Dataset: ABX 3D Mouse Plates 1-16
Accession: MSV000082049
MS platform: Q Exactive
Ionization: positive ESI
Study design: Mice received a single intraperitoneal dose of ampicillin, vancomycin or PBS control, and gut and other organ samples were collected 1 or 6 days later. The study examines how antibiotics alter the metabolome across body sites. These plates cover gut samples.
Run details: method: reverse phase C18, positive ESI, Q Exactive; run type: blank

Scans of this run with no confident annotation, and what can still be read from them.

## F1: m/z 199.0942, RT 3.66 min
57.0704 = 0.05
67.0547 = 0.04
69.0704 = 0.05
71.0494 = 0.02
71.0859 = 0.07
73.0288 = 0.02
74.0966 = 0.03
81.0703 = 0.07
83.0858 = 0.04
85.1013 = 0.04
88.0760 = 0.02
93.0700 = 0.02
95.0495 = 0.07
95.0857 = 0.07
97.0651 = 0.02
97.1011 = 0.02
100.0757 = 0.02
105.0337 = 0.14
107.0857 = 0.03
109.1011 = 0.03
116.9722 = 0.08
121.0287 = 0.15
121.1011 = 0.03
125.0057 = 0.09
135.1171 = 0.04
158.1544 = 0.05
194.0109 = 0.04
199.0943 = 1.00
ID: Fragments with one fitting formula: 97.1011 C7H13+, 88.0760 C4H10NO+, 85.1013 C6H13+, 83.0858 C6H11+, 73.0288 C3H5O2+, 71.0859 C5H11+, 69.0704 C5H9+, 57.0704 C4H9+.

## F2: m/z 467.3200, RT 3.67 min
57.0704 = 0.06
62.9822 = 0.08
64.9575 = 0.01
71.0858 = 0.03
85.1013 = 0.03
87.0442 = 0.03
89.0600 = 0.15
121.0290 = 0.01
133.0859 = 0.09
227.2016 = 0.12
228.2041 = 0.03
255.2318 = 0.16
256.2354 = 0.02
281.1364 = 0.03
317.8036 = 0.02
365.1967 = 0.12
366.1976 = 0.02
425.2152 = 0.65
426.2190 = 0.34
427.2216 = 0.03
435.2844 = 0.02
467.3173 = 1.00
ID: Fragments with one fitting formula: 89.0600 C4H9O2+, 87.0442 C4H7O2+, 57.0704 C4H9+. Possible markers: 89.0600 (polyethylene glycol unit).

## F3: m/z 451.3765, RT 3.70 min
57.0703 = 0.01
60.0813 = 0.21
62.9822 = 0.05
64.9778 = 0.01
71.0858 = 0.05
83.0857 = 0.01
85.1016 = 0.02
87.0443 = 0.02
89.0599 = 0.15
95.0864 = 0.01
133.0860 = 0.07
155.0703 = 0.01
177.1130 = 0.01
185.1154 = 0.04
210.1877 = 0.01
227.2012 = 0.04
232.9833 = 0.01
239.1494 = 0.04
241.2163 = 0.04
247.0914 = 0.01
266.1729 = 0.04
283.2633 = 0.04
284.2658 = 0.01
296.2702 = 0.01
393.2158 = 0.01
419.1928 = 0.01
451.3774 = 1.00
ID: Fragments with one fitting formula: 95.0864 C7H11+, 89.0599 C4H9O2+, 87.0443 C4H7O2+, 85.1016 C6H13+, 71.0858 C5H11+, 60.0813 C3H10N+, 57.0703 C4H9+. Possible markers: 89.0599 (polyethylene glycol unit).

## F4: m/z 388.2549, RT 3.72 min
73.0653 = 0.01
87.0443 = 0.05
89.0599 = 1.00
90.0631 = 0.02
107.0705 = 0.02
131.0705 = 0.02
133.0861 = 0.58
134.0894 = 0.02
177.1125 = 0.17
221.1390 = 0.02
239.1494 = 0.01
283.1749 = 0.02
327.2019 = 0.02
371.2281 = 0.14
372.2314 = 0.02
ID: Likely Octaethylene glycol, OCCOCCOCCOCCOCCOCCOCCOCCO (C16H34O9, [M+NH4]+). Likely class: Organooxygen compounds. (p = 0.90).
Fragment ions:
  87.0443 C4H7O2+
  89.0599 C4H9O2+ (*CCOCCO)
  133.0861 C6H13O3+ (*CCOCCOCCO)
  177.1125 C8H17O4+ (*CCOCCOCCOCCO)
  371.2281 C16H35O9+ (loss of NH3)
Ranked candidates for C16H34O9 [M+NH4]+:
  Octaethylene glycol, OCCOCCOCCOCCOCCOCCOCCOCCO (90%)
  other (10%)

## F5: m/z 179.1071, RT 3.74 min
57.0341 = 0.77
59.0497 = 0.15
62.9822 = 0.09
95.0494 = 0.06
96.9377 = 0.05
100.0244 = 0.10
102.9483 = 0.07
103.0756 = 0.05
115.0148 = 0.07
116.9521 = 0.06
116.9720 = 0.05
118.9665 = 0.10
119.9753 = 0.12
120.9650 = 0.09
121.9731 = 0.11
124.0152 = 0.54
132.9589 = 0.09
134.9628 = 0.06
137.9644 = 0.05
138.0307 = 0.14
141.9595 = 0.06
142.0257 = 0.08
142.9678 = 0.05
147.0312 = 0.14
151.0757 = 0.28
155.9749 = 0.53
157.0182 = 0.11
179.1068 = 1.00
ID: C11H15O2+; most likely C11H14O2 as [M+H]+. No structure assigned.

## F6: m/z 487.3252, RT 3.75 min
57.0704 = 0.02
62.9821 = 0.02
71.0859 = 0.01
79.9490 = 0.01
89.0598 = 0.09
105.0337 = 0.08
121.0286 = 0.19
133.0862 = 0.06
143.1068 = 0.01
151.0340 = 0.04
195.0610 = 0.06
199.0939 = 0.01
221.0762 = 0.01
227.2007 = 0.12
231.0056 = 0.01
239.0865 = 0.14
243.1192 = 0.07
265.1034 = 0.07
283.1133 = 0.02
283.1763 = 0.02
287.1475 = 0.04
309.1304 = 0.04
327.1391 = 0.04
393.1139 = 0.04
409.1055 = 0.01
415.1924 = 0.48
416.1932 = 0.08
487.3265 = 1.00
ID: Ion formula C24H48NaO8+; adduct and structure open. Another ion of the same compound would help confirm this.

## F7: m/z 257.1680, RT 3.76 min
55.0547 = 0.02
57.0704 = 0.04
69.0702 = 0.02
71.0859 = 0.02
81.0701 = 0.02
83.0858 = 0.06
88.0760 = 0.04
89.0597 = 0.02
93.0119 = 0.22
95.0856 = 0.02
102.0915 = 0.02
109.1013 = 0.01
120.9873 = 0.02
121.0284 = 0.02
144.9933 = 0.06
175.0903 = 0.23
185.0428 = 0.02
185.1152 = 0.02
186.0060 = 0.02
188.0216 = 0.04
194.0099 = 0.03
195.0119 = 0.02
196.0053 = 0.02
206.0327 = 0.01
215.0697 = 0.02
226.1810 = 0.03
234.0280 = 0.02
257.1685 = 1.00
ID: Candidate ion formulas, none certain: C13H25N2OS+ (score 0.32, explains 59%). Fragments with one fitting formula: 109.1013 C8H13+, 95.0856 C7H11+, 88.0760 C4H10NO+, 83.0858 C6H11+, 81.0701 C6H9+, 71.0859 C5H11+, 69.0702 C5H9+, 57.0704 C4H9+, 55.0547 C4H7+.

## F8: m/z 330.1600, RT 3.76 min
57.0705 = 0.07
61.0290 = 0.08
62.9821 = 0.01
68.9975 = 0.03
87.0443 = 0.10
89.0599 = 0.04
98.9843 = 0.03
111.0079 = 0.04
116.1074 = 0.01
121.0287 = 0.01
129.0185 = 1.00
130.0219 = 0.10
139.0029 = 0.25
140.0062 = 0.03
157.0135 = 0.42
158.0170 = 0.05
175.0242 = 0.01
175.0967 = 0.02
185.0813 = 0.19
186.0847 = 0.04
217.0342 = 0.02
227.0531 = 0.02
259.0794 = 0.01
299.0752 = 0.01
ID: Fragments with one fitting formula: 87.0443 C4H7O2+, 61.0290 C2H5O2+, 57.0705 C4H9+.

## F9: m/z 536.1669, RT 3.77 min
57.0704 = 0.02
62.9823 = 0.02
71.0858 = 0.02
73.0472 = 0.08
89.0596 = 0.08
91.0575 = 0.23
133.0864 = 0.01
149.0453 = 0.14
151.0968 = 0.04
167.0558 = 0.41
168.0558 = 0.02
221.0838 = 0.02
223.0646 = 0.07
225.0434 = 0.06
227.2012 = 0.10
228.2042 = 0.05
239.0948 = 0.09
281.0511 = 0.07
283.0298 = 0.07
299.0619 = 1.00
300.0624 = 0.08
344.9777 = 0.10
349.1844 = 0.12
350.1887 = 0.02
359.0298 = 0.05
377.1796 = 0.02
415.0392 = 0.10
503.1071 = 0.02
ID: Likely siloxane background ion. (p = 0.95)

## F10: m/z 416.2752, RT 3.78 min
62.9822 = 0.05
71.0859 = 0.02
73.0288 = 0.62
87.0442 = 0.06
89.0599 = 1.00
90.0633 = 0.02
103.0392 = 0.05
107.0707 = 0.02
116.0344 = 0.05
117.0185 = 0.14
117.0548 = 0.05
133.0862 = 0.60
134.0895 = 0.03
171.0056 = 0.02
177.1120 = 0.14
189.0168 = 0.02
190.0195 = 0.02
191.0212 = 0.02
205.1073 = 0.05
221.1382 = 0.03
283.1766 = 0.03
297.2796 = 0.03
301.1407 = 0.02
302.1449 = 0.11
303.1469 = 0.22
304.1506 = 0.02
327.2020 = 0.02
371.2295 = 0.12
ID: Candidate ion formulas, none certain: C20H38N3O6+ (score 0.09, explains 80%). Fragments with one fitting formula: 117.0548 C5H9O3+, 103.0392 C4H7O3+, 89.0599 C4H9O2+, 87.0442 C4H7O2+, 73.0288 C3H5O2+. Possible markers: 89.0599 (polyethylene glycol unit).

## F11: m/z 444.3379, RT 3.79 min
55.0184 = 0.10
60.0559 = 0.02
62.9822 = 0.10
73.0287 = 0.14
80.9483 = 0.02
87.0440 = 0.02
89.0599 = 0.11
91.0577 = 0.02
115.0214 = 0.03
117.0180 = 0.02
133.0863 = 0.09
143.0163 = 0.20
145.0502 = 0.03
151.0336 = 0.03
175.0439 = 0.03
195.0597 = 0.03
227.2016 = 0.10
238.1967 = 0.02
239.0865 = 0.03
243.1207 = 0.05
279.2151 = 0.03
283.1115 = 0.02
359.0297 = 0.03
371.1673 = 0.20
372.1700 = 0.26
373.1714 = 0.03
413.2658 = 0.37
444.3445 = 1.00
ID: Fragments with one fitting formula: 89.0599 C4H9O2+, 87.0440 C4H7O2+, 73.0287 C3H5O2+, 55.0184 C3H3O+. Possible markers: 89.0599 (polyethylene glycol unit).

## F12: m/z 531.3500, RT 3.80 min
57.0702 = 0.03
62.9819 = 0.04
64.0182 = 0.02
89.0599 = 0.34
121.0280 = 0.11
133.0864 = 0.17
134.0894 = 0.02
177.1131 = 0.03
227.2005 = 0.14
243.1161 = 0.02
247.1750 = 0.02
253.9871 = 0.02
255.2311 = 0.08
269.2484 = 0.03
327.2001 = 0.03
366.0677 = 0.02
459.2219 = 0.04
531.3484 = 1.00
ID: Fragments with one fitting formula: 89.0599 C4H9O2+, 57.0702 C4H9+. Possible markers: 89.0599 (polyethylene glycol unit).

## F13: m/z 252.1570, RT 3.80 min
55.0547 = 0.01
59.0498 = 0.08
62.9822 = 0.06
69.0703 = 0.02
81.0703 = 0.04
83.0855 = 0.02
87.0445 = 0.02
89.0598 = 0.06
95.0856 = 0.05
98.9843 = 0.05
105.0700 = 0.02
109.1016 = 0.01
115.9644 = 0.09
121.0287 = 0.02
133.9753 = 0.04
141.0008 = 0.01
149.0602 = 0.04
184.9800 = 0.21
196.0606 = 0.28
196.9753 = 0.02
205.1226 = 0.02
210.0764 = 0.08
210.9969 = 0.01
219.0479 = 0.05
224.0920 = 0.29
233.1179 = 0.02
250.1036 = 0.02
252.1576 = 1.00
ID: Fragments with one fitting formula: 95.0856 C7H11+, 89.0598 C4H9O2+, 87.0445 C4H7O2+, 83.0855 C6H11+, 81.0703 C6H9+, 69.0703 C5H9+, 59.0498 C3H7O+. Possible markers: 89.0598 (polyethylene glycol unit).

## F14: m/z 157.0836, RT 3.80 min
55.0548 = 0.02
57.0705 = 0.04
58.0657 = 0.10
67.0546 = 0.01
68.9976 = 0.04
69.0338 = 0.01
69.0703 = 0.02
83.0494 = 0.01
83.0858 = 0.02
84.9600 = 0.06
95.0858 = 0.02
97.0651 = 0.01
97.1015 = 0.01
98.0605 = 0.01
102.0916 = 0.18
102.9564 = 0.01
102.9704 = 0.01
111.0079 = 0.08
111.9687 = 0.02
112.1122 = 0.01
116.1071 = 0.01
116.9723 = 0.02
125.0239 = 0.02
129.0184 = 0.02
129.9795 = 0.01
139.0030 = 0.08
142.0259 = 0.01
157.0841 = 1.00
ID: Fragments with one fitting formula: 57.0705 C4H9+.

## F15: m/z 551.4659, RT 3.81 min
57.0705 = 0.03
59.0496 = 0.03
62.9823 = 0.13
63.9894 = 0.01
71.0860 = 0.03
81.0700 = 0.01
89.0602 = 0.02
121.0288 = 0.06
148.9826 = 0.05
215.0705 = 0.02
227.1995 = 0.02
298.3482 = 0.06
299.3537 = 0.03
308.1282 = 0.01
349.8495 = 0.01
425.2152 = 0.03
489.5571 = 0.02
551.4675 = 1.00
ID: Fragments with one fitting formula: 89.0602 C4H9O2+, 81.0700 C6H9+, 71.0860 C5H11+, 59.0496 C3H7O+, 57.0705 C4H9+. Possible markers: 89.0602 (polyethylene glycol unit).

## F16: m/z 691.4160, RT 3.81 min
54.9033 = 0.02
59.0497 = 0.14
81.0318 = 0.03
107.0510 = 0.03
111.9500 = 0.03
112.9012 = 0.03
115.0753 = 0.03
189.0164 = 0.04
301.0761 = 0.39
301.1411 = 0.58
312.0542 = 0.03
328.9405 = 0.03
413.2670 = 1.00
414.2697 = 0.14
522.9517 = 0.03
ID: C40H60NaO8+; most likely C40H60O8 as [M+Na]+. No structure assigned. (p = 0.79).
Fragment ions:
  59.0497 C3H7O+
  301.1411 C16H22NaO4+

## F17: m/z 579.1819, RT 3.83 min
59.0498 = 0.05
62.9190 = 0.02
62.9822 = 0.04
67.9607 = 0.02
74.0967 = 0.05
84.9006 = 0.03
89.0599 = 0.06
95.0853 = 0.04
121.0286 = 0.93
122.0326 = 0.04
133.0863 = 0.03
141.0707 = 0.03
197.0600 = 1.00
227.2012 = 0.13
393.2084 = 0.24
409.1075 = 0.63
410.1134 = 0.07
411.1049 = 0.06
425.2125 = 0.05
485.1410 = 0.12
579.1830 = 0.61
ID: Tentative composition C38H27O6+. (p = 0.51).
Fragment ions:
  59.0498 C3H7O+
  197.0600 C13H9O2+
  409.1075 C26H17O5+
  411.1049 C29H15O3+
  485.1410 C32H21O5+ (loss of C6H6O)
  579.1830 C38H27O6+ (precursor)

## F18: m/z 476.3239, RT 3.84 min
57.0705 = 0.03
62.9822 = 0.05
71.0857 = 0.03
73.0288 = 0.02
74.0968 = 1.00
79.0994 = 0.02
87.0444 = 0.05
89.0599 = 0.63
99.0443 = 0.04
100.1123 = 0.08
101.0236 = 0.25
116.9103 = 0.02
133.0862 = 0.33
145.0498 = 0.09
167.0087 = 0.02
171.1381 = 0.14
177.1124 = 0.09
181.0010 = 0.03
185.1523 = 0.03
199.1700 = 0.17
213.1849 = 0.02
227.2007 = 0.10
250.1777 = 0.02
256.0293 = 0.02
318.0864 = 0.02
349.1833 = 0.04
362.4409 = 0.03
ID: Candidate ion formulas, none certain: C24H46NO8+ (score 0.19, explains 89%). Fragments with one fitting formula: 101.0236 C4H5O3+, 100.1123 C6H14N+, 89.0599 C4H9O2+, 87.0444 C4H7O2+, 74.0968 C4H12N+. Possible markers: 89.0599 (polyethylene glycol unit).

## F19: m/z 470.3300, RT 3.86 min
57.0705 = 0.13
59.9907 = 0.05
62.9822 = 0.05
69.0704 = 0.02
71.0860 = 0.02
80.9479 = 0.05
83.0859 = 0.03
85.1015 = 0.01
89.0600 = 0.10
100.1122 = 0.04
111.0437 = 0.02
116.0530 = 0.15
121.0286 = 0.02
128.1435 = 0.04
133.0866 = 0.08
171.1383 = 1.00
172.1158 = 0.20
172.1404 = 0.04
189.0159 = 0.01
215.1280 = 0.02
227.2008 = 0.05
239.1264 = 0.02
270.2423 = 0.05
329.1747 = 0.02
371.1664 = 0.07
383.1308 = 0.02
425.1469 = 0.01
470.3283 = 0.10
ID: C22H48NO9+; most likely C22H44O9 as [M+NH4]+. No structure assigned. Likely class: Fatty Acyls. (p = 0.90).
Fragment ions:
  57.0705 C4H9+
  89.0600 C4H9O2+
  133.0866 C6H13O3+
  171.1383 C10H19O2+
  227.2008 C14H27O2+
  470.3283 C22H48NO9+ (precursor)
Ranked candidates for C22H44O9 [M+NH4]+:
  CCCCCCCC(=O)OCCOCCOCCOCCOCCOCCOCCO (38%)
  other (62%)
